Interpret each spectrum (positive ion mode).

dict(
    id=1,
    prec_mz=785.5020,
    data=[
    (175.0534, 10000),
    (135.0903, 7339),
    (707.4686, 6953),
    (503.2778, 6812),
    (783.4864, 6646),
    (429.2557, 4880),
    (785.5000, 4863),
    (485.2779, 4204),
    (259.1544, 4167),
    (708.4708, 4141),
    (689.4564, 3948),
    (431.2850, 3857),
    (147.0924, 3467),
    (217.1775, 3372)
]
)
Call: Unknown. Observed at 6.0 min.

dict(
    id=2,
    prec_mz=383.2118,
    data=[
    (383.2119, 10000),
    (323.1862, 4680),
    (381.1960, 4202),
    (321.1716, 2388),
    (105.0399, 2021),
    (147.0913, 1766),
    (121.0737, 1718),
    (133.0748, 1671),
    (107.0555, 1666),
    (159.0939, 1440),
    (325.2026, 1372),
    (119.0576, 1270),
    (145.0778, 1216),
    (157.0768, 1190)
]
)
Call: Unassigned. Observed at 6.0 min.

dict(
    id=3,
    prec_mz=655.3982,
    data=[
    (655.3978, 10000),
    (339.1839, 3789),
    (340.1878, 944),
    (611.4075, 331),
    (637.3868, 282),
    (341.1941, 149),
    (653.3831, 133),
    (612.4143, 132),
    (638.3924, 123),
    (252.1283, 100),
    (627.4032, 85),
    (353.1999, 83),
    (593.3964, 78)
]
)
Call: Ion C40H56NaO6+, likely [M+Na]+ of C40H56O6; structure open. Observed at 6.0 min.

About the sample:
Organism or sample type: Sarcophyton glaucum
MS platform: maXis
Study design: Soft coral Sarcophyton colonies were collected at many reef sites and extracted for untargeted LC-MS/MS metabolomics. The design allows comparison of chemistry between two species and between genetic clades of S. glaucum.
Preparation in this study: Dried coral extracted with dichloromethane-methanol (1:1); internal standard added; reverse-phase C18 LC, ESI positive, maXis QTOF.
Method: C18 reverse phase, ESI positive, maXis
Genotype: clade F
Latitude and longitude as deposited: 7.27 N, 134.53 E
Extract: dichloromethane-methanol (1:1)
Material: soft coral tissue, dried
Data set: Sarcophyton coral samples from Palau
